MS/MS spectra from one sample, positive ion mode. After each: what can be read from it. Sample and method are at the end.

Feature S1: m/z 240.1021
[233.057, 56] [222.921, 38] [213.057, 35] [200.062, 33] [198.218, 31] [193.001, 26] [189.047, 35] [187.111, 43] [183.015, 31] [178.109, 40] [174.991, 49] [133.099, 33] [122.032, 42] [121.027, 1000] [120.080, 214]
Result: Ion formula probably C15H14NO2+. A better scan would help confirm this. Confidence 0.76. Retention 4.6 min.
Ranked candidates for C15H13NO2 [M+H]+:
- n-(2-oxo-2-phenylethyl)benzamide, O=C(CNC(=O)c1ccccc1)c1ccccc1 0.05
- N-(2,6-dimethyl-4-oxocyclohexa-2,5-dien-1-ylidene)benzamide, CC1=CC(=O)C=C(C)C1=NC(=O)c1ccccc1 0.05
- none of these 0.90

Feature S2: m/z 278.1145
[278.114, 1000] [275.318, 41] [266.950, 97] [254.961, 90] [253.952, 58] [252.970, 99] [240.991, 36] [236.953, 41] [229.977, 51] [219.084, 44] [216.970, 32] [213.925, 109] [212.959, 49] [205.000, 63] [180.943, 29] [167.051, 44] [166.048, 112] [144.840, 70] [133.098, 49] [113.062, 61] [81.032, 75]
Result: Composition C16H17NNaO2+; not identified further. Another ion of the same compound would help confirm this. Retention 4.6 min.

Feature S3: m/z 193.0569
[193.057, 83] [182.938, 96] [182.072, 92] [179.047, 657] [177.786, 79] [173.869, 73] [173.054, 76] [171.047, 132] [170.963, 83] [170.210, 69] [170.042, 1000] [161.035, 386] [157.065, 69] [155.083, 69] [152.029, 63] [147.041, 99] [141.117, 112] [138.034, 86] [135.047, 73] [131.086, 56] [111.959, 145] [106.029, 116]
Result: Fragments with one fitting formula: 131.086 C10H11+. No confident formula. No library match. Retention 4.7 min.

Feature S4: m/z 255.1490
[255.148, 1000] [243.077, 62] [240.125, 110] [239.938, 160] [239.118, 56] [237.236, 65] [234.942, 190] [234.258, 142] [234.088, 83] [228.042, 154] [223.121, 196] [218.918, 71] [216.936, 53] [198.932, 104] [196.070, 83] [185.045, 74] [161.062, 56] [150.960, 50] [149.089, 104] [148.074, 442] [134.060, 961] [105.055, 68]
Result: Peaks explained: 239.118 C15H15N2O+, 223.121 C15H15N2+, 134.060 C8H8NO+. Ion formula probably C16H19N2O+. Retention 5.1 min.

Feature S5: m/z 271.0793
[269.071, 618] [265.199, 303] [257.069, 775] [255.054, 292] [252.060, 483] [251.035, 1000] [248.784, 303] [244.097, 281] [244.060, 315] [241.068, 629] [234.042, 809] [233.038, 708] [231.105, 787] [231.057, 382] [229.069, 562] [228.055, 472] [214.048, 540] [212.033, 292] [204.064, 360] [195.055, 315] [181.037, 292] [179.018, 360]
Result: Mass differences fit CH2O to 241.068, C2H2O to 229.069. No confident formula. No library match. Retention 5.2 min.

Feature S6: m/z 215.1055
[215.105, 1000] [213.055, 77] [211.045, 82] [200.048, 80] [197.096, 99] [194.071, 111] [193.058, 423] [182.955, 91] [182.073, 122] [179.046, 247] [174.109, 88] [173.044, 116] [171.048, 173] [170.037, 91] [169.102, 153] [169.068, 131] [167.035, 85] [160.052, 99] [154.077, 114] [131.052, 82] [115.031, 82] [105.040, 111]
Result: Mass differences fit H2O to 197.096. Ion formula probably C14H15O2+. A better scan would help confirm this. Retention 5.3 min.

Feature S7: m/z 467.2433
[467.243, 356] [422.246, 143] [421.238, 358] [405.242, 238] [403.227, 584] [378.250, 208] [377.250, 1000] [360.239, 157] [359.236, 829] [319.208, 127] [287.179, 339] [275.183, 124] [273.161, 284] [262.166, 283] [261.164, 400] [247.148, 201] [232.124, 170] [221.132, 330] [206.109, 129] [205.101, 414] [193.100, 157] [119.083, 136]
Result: Mass differences fit CH2O2 to 421.238, CH2O2 + H2O to 403.227, C6H12O6 to 287.179. Main product ions: 403.227 C27H31O3+, 377.250 C26H33O2+, 359.236 C26H31O+, 205.101 C16H13+. Ion formula probably C28H35O6+. Confidence 0.55. Retention 5.6 min.

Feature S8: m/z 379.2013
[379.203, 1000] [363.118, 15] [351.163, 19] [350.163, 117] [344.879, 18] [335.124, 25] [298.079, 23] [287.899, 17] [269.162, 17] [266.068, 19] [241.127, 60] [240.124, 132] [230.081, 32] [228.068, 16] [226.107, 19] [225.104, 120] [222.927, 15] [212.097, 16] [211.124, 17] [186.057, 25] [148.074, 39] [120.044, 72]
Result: Ion formula probably C23H27N2O3+. A better scan would help confirm this. Confidence 0.75. Retention 5.7 min.

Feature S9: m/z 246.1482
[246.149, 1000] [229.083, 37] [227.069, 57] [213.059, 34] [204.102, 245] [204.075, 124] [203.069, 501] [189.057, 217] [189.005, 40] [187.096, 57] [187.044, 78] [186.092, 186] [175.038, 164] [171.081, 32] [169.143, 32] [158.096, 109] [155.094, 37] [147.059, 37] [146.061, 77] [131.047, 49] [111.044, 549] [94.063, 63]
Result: Mass differences fit C3H6 to 204.102. Ion formula probably C15H20NO2+. A better scan would help confirm this. Retention 5.8 min.

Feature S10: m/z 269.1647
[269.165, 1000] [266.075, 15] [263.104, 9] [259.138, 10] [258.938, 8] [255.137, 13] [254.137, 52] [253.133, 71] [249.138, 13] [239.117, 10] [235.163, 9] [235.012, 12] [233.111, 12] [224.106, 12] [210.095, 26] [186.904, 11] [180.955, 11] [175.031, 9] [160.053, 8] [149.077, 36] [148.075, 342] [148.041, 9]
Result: [M+H]+ of C17H20N2O; best candidate, uncertain: Michler`s ketone, CN(C)c1ccc(C(=O)c2ccc(N(C)C)cc2)cc1. A better scan would help confirm this. Confidence 0.56. Retention 6.0 min.
Ranked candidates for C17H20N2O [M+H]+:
- Michler`s ketone, CN(C)c1ccc(C(=O)c2ccc(N(C)C)cc2)cc1 0.56
- bis[3-(dimethylamino)phenyl]methanone, CN(C)c1cccc(C(=O)c2cccc(N(C)C)c2)c1 0.03
- none of these 0.41

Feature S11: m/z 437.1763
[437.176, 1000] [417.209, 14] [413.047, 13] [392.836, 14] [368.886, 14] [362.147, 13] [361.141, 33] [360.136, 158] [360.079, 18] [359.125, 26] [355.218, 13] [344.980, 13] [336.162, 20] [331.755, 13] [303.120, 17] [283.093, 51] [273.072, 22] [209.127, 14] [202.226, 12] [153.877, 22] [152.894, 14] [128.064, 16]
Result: Ion formula probably C30H21N4+. A better scan would help confirm this. Retention 6.0 min.

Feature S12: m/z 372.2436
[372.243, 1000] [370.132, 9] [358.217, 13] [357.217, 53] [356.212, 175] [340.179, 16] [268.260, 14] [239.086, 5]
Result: [M]+ of C25H30N3, probably Gentian violet cation, CN(C)c1ccc(C(=C2C=CC(=[N+](C)C)C=C2)c2ccc(N(C)C)cc2)cc1. Confidence 0.86. Retention 6.2 min.
Ranked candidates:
- Gentian violet cation, CN(C)c1ccc(C(=C2C=CC(=[N+](C)C)C=C2)c2ccc(N(C)C)cc2)cc1 as [M]+ 0.86
- methylrosaniline, CN(C)c1ccc(C(O)(c2ccc(N(C)C)cc2)c2ccc(N(C)C)cc2)cc1 as [M+H-H2O]+ 0.04
- none of these 0.10

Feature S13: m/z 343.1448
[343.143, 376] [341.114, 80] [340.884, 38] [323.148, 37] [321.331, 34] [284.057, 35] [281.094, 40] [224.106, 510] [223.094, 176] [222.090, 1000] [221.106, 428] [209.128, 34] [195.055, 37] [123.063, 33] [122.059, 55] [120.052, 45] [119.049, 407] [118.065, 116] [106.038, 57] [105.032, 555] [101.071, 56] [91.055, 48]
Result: Fragments with one fitting formula: 118.065 C8H8N+, 101.071 C4H9N2O+. No confident formula. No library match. Retention 6.3 min.

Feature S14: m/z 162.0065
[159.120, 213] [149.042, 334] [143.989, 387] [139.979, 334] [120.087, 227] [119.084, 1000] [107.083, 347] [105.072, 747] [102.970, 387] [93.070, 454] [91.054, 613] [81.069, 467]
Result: No confident formula. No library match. Retention 6.5 min.

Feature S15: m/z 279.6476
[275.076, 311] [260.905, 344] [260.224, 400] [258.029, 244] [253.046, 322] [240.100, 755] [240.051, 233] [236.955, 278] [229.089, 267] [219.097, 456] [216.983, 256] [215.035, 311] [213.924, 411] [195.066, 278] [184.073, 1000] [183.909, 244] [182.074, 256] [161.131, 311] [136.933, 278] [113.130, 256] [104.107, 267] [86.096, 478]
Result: No confident formula. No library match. Retention 6.8 min.

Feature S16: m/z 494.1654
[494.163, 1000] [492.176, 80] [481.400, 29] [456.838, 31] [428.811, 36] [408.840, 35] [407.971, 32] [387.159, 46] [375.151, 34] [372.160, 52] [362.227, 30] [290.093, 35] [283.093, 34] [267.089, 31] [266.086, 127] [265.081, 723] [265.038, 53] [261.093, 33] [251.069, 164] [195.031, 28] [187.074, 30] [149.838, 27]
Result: Ion formula probably C29H26NaO6+. The selected precursor is its M+1 isotope peak. Confidence 0.57. Retention 6.9 min.

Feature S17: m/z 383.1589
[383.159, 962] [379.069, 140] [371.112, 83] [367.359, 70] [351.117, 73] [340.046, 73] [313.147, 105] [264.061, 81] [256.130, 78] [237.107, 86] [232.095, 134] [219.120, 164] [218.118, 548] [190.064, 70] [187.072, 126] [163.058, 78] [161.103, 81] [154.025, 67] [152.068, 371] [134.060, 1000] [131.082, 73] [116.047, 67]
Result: Ion C21H23N2O5+, likely [M+H]+ of C21H22N2O5; structure open. A better scan would help confirm this. Confidence 0.71. Retention 7.1 min.

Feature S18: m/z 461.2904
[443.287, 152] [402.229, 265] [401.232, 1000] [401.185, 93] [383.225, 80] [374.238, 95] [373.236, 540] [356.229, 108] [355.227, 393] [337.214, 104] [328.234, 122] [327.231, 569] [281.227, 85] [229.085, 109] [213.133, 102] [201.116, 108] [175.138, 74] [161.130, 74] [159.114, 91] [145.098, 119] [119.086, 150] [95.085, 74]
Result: Peaks explained: 401.232 C24H33O5+, 327.231 C22H31O2+. Ion formula probably C27H41O6+. Confidence 0.58. Retention 7.2 min.

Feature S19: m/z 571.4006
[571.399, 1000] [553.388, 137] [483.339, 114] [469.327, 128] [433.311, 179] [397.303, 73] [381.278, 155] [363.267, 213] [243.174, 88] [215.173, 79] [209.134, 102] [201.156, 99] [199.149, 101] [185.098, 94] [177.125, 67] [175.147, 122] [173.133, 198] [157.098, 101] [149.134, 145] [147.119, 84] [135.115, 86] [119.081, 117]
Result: Mass differences fit H2O to 553.388. Ion formula probably C35H55O6+. A better scan would help confirm this. Retention 7.3 min.

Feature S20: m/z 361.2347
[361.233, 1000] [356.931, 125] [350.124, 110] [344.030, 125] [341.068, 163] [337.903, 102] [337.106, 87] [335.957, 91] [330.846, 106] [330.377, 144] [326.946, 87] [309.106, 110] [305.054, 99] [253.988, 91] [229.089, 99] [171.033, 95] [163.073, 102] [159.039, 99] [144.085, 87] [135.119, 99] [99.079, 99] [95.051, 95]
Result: Composition C20H34NaO4+; not identified further. Another ion of the same compound would help confirm this. Retention 7.5 min.

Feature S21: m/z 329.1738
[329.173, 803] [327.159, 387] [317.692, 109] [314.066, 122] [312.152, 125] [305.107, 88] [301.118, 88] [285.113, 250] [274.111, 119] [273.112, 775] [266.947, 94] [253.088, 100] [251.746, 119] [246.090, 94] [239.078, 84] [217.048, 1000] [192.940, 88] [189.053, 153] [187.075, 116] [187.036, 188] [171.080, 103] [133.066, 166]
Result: Mass differences fit C4H8 to 273.112. Fragment formulas: 285.113 C17H17O4+, 273.112 C16H17O4+, 217.048 C12H9O4+, 187.075 C12H11O2+. Ion C20H25O4+, likely [M+H]+ of C20H24O4; structure open. Confidence 0.83. Retention 7.6 min.
Ranked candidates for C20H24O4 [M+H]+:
- CC(C)=CCc1c(O)c(CC=C(C)C)c2oc(C)cc(=O)c2c1O 0.10
- COc1c(CC=C(C)C)c(CC=C(C)C)c2ccc(=O)oc2c1O 0.04
- none of these 0.86

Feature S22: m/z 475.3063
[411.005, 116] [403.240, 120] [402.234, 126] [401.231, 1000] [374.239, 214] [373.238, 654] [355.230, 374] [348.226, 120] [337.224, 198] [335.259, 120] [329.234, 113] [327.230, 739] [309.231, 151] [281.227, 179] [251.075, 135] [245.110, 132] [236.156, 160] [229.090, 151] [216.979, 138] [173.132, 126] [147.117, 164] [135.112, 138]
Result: Fragments with one fitting formula: 147.117 C11H15+. No confident formula. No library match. Retention 7.6 min.

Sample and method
Organism: Citrus sinensis
Mass spectrometer: maXis 4G
Preparation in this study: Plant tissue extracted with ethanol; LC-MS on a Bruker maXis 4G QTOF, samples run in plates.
Genotype: rootstock: Sour Orange
Hlb disease rating: 1.5
Material: Roots
Strain: Parson Brown
Health: Survivor
Study: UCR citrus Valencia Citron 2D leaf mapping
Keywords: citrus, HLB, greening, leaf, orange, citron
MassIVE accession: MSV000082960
